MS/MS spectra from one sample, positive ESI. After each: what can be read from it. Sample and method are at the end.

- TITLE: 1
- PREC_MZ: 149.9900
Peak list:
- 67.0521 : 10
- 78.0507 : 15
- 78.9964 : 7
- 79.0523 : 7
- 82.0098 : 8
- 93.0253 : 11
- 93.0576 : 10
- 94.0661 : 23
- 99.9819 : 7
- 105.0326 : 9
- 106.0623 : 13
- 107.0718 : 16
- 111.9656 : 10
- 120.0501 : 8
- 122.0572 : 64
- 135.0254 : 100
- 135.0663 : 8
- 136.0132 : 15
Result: Unknown. Elutes at 1.0 min.

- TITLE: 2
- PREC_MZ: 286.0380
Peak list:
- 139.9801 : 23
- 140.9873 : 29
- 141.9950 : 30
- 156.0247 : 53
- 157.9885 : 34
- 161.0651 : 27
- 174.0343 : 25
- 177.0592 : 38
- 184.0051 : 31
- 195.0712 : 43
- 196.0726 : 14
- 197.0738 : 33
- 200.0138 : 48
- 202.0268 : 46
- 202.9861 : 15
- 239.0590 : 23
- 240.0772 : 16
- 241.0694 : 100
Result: Mass differences fit C6H10O4 to 139.9801. Elutes at 1.0 min.

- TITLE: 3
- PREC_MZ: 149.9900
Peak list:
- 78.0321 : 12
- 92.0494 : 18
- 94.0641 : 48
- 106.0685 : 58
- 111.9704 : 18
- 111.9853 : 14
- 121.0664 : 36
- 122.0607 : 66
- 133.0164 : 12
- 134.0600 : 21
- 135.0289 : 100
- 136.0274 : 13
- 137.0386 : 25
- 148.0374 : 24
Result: Unassigned. Elutes at 1.0 min.

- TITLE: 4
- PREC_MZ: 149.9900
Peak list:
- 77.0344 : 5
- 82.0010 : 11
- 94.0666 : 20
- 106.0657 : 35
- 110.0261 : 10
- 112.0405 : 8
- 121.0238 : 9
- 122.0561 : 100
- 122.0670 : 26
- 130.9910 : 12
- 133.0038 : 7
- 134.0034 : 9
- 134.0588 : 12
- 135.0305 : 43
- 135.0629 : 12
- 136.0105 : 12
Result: No annotation. Elutes at 1.0 min.

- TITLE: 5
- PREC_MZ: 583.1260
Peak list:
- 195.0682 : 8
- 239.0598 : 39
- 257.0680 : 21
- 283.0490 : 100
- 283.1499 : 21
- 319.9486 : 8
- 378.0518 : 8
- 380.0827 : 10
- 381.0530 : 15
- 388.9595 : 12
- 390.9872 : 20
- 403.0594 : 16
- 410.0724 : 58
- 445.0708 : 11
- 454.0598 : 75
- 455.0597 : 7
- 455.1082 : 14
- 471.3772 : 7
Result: Formula candidates: C20H27N2O18+, score 0.12. Elutes at 1.1 min.

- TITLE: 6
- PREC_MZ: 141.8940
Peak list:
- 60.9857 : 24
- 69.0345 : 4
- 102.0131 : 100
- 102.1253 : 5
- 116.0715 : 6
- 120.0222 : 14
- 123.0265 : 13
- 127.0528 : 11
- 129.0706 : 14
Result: Unknown. Elutes at 1.2 min.

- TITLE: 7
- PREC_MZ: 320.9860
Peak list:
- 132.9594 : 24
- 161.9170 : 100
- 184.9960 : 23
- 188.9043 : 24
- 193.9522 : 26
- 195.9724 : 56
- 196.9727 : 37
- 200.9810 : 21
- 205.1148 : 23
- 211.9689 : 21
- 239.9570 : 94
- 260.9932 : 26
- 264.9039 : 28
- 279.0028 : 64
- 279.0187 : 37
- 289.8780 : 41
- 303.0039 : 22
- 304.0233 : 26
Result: Likely inorganic or metal-containing ion. Estimated probability 0.65. Elutes at 1.3 min.

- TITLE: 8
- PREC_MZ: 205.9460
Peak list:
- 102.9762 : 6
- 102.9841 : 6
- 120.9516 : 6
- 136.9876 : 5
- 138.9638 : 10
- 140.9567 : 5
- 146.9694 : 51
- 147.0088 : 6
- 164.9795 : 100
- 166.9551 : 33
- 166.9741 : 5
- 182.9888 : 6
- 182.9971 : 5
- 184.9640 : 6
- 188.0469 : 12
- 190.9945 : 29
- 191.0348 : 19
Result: Likely inorganic or metal-containing ion. Estimated probability 0.80. Elutes at 1.3 min.

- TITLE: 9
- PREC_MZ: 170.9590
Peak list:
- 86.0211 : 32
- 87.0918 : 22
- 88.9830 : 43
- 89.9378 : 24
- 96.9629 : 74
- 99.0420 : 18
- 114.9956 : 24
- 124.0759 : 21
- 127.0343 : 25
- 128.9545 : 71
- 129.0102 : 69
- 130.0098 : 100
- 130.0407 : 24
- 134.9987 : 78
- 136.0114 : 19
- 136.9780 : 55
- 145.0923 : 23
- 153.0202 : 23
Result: Unassigned. Elutes at 1.3 min.

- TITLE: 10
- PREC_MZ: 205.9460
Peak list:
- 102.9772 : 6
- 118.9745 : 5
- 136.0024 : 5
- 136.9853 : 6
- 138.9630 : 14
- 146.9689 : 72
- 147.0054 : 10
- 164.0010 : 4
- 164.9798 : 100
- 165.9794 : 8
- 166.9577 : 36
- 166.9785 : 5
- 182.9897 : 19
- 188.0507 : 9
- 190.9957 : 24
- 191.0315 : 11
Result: Likely inorganic or metal-containing ion. Estimated probability 0.80. Elutes at 1.3 min.

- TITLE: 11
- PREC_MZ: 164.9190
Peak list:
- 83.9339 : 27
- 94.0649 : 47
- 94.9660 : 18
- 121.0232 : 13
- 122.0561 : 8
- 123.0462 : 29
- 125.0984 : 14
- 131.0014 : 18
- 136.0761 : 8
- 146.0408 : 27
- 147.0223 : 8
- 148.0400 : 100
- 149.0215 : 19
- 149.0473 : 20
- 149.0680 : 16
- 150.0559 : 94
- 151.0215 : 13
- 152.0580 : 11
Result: No confident match or formula. Elutes at 1.3 min.

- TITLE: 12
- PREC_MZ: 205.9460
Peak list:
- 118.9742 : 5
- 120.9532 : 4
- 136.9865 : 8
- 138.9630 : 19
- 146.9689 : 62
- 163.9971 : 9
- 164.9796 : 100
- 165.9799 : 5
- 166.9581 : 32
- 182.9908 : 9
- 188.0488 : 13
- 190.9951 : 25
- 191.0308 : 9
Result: Likely inorganic or metal-containing ion. Estimated probability 0.80. Elutes at 1.3 min.

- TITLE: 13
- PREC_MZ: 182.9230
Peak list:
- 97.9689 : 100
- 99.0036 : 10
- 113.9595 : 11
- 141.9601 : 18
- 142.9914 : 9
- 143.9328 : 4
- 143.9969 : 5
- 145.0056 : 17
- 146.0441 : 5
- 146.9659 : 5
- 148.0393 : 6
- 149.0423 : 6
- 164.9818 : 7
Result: Likely inorganic or metal-containing ion. Estimated probability 0.80. Elutes at 1.3 min.

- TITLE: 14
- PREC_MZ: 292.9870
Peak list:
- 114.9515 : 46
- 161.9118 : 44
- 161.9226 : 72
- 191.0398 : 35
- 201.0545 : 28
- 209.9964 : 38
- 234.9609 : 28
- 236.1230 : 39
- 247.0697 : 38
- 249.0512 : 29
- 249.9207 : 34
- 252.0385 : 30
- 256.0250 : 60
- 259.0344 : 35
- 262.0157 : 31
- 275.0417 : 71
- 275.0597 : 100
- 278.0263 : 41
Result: No confident match or formula. Elutes at 1.3 min.

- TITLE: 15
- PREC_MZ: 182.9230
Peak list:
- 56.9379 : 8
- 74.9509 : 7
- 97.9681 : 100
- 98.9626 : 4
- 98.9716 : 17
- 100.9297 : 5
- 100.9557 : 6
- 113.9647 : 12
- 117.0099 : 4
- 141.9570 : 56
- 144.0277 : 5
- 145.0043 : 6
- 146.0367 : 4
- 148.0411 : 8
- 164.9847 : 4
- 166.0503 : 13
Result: Likely inorganic or metal-containing ion. Estimated probability 0.80. Elutes at 1.3 min.

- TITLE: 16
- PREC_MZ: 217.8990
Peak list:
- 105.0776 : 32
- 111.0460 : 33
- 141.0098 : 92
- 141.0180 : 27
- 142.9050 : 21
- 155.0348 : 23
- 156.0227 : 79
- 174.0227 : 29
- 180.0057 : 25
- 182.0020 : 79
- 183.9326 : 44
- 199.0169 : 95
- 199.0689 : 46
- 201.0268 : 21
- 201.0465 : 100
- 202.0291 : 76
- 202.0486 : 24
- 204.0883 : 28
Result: No annotation. Elutes at 1.4 min.

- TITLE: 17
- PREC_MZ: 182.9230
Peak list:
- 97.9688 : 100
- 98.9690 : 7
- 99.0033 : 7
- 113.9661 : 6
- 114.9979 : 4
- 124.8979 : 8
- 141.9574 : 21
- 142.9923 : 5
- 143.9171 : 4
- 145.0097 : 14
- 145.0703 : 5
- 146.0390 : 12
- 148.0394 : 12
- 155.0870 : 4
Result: Likely inorganic or metal-containing ion. Estimated probability 0.80. Elutes at 1.4 min.

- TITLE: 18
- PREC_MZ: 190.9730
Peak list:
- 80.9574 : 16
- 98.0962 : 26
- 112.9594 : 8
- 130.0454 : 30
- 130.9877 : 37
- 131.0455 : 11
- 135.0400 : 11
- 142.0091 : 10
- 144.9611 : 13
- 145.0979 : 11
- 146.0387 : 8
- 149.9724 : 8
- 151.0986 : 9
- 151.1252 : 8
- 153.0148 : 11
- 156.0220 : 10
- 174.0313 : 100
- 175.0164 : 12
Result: No confident match or formula. Elutes at 1.4 min.

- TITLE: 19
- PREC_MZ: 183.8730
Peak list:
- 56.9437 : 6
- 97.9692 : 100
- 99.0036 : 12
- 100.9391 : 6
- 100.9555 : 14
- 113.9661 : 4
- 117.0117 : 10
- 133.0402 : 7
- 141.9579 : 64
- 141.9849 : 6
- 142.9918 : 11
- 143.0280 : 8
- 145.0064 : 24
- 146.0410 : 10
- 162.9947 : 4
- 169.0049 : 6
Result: Likely inorganic or metal-containing ion. Estimated probability 0.80. Elutes at 1.5 min.

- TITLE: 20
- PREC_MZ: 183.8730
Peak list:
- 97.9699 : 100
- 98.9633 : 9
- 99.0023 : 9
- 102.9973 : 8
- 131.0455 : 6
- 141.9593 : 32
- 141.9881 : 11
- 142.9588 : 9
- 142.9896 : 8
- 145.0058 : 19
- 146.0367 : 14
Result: Likely inorganic or metal-containing ion. This scan alone may not settle the call. Estimated probability 0.78. Elutes at 1.5 min.

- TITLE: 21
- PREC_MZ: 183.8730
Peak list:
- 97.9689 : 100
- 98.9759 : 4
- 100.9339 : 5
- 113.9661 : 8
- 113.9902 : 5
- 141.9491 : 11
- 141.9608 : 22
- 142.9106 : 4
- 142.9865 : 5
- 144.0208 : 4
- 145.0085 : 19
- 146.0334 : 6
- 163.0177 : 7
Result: Likely inorganic or metal-containing ion. This scan alone may not settle the call. Estimated probability 0.78. Elutes at 1.5 min.

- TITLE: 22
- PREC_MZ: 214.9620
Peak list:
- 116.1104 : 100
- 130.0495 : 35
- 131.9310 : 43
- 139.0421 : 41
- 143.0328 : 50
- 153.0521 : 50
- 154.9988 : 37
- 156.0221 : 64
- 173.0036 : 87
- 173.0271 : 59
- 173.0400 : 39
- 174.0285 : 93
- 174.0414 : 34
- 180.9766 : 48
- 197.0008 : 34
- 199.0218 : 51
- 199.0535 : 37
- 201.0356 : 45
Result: Unknown. Elutes at 1.5 min.

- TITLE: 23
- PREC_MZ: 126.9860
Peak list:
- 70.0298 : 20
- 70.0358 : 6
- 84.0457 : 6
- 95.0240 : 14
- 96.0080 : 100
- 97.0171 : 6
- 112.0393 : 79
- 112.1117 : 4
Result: No annotation. Elutes at 1.5 min.

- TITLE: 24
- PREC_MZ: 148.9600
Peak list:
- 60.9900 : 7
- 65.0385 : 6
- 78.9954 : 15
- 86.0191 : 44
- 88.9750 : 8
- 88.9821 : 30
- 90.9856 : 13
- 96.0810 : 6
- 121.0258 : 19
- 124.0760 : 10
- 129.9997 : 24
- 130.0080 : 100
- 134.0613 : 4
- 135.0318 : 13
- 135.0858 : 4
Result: Unknown. Elutes at 1.5 min.

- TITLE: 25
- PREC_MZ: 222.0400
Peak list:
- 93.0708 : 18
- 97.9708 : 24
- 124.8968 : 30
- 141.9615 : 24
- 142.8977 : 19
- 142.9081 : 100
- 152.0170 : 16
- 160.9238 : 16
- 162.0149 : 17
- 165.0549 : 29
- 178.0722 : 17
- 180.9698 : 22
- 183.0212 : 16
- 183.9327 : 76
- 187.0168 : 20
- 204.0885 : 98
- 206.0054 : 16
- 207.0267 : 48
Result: Unassigned. Elutes at 1.6 min.

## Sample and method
Organism: Lecanicillium psalliotae
Mass spectrometer: Xevo TQ MS
Medium: oats
Strain: H35
Data set: L psaliote H35 pure compared on three substrates
Tags: Hyperparasite fungi
MassIVE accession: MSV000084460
